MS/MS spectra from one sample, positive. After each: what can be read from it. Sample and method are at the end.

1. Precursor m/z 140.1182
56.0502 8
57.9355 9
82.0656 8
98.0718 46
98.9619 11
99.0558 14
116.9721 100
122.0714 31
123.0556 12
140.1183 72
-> Tentative composition C7H14N3+. RT 17.2 min.

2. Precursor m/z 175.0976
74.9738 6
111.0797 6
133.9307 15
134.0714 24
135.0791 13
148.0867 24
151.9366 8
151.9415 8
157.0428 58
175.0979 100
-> Tentative composition C9H11N4+. RT 17.3 min.

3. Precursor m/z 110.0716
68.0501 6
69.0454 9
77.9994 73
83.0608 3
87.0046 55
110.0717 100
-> Ion formula C5H8N3+; adduct and structure open. This scan alone may not settle the call. Some main peaks are unassigned, so the spectrum may be mixed. RT 17.3 min.

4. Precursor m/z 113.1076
54.0346 20 C3H4N+ loss of C3H9N
60.0451 30
70.0658 44 C4H8N+ loss of C2H5N
71.0610 15 C3H7N2+ loss of C3H6
72.0450 12
83.0610 47 C4H7N2+ loss of C2H6
90.0012 15
95.0608 40
96.0813 38 C6H10N+ loss of NH3
113.1077 100 precursor
-> C6H13N2+; most likely C6H12N2 as [M+H]+. No structure assigned. RT 17.3 min.
Possible structures for C6H14N2O [M+H-H2O]+ (probability): N-acetylputrescine, CC(=O)NCCCCN (14%); other (86%)

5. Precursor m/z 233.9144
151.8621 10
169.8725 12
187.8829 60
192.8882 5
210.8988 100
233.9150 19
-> Likely inorganic or metal-containing ion. RT 17.2 min.

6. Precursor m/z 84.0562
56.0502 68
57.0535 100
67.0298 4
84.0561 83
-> C3H6N3+; most likely C3H5N3 as [M+H]+. No structure assigned. RT 17.2 min.

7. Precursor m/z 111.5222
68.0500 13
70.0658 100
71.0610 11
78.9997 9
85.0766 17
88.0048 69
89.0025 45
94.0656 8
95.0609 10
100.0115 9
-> No confident match or formula. RT 17.2 min.

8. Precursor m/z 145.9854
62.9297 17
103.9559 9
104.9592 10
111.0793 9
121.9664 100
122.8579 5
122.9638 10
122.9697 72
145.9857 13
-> Likely inorganic or metal-containing ion. RT 17.5 min.

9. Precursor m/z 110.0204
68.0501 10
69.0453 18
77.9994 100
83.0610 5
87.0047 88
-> Not annotated. RT 17.3 min.

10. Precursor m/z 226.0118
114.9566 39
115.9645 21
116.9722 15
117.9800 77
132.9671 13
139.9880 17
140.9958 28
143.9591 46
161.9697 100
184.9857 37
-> Likely inorganic or metal-containing ion. RT 17.4 min.

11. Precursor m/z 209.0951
72.0451 50 C3H6NO+
96.9958 7 CH5O3S+
120.0478 27 C4H10NOS+ loss of C3H7NO2
138.0582 24 C4H12NO2S+ loss of C3H5NO
164.0739 10 C6H14NO2S+ loss of CH3NO
173.0742 64 C7H13N2OS+ loss of 2 H2O
181.1003 7 C6H17N2O2S+ loss of CO
191.0847 28 C7H15N2O2S+ loss of H2O
192.0687 100 C7H14NO3S+ loss of NH3
209.0952 83 precursor
-> Tentative composition C7H17N2O3S+. This spectrum alone may not be enough to confirm it. RT 17.1 min.

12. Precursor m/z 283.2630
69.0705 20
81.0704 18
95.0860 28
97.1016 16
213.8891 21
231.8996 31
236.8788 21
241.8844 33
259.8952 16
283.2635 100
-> Tentative composition C18H35O2+. RT 17.4 min.

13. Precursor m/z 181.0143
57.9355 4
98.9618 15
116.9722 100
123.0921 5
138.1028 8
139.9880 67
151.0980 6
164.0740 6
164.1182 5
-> Likely inorganic or metal-containing ion. RT 17.2 min.

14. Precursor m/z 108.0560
54.0346 2 C3H4N+ loss of C2H2N2
67.0298 3 C3H3N2+ loss of C2H3N
67.0423 2
80.0501 3
81.0453 10 C4H5N2+ loss of HCN
81.0579 2
85.0074 5
85.1034 2
97.9357 2
108.0561 100 precursor
-> Ion formula C5H6N3+; adduct and structure open. This scan alone may not settle the call. RT 17.4 min.

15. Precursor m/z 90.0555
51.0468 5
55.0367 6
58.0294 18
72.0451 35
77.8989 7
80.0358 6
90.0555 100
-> Candidate ion formulas, none certain: C3H8NO2+ (score 0.63, explains 51%). Top candidate: [M+H]+ of C3H7NO2. Under C3H8NO2+: fragments: 72.0451 C3H6NO+, 58.0294 C2H4NO+. Precursor loses H2O to 72.0451, CH4O to 58.0294. RT 17.2 min.

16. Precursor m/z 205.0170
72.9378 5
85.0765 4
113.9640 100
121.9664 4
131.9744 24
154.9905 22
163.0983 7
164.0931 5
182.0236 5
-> Likely inorganic or metal-containing ion. RT 17.4 min.

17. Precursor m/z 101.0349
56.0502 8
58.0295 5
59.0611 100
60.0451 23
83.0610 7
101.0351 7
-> No confident match or formula. RT 17.2 min.

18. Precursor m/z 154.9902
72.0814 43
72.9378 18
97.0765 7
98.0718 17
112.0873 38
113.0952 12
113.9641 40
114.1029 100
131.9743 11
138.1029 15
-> Probably not a sample metabolite as such: iron adduct ion, FeC4H7N2O+. This scan alone may not settle the call. RT 17.2 min.

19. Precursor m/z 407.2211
216.9612 7
257.1169 7
299.1646 9 C19H23O3+
337.1796 7 C22H25O3+ loss of C4H6O
352.1668 6 C22H24O4+•
361.2174 5 C25H29O2+ loss of CH2O2
365.1756 15 C23H25O4+ loss of C3H6
379.2264 13
389.2108 34 C26H29O3+ loss of H2O
407.2216 100 precursor
-> Tentative composition C26H31O4+. RT 17.4 min.

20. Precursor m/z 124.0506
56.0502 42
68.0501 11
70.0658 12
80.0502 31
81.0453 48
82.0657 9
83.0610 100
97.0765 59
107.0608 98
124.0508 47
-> C5H6N3O+; most likely C5H5N3O as [M+H]+. No structure assigned. RT 17.3 min.

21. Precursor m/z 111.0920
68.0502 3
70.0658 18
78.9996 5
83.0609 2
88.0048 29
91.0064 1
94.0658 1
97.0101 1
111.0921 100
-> Ion formula C6H11N2+; adduct and structure open. RT 17.2 min.

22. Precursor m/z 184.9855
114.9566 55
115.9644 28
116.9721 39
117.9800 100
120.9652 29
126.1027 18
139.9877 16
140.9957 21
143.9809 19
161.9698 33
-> Likely inorganic or metal-containing ion. RT 17.4 min.

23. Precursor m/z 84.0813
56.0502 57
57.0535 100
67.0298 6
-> C5H10N+; most likely C5H9N as [M+H]+. No structure assigned. RT 17.2 min.

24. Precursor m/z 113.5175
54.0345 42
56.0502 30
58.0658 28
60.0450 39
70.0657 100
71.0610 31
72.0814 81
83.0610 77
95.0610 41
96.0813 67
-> No annotation. RT 17.3 min.

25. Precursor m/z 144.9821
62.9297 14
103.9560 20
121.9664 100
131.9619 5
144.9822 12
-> Likely inorganic or metal-containing ion. RT 17.3 min.

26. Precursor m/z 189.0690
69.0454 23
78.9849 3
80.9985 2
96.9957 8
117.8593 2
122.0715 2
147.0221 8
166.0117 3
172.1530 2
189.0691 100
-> Precursor loses C3H6 to 147.0221. Small ions: 69.0454 C3H5N2+. RT 17.1 min.

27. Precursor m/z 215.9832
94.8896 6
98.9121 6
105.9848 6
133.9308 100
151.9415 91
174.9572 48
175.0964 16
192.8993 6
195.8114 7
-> Likely inorganic or metal-containing ion. RT 17.1 min.

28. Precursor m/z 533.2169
215.9518 15
497.1968 14 C31H29O6+ loss of 2 H2O
515.2074 100 C31H31O7+ loss of H2O
-> Tentative composition C31H33O8+. This scan alone may not settle the call. RT 17.1 min.

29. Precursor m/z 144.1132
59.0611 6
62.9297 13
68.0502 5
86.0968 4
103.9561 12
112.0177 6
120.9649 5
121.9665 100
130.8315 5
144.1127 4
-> Ion formula C6H14N3O+; adduct and structure open. This ion alone may not settle the call. Some main peaks are unassigned, so the spectrum may be mixed. RT 17.3 min.

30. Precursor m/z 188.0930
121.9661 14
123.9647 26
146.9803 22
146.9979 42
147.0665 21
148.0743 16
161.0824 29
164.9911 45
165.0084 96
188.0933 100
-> Ion formula C9H10N5+; adduct and structure open. This scan alone may not settle the call. Some main peaks are unassigned, so the spectrum may be mixed. RT 17.4 min.

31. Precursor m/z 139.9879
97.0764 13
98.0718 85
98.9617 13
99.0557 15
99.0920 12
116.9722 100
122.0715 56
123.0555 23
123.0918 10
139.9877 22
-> No annotation. RT 17.3 min.

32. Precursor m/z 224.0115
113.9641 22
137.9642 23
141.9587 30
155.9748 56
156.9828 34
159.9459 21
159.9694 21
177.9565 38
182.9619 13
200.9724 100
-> Likely inorganic or metal-containing ion. RT 17.3 min.

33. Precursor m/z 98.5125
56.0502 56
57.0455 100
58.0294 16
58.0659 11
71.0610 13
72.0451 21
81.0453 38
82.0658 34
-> Unassigned. RT 17.1 min.

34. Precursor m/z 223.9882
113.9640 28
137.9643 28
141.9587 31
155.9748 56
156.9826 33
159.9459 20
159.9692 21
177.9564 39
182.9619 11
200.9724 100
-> Likely inorganic or metal-containing ion. RT 17.3 min.

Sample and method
Acquired on: Q Exactive
Run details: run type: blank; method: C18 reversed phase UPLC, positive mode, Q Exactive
Dataset: Massive Cotton pos gutcontent faeces
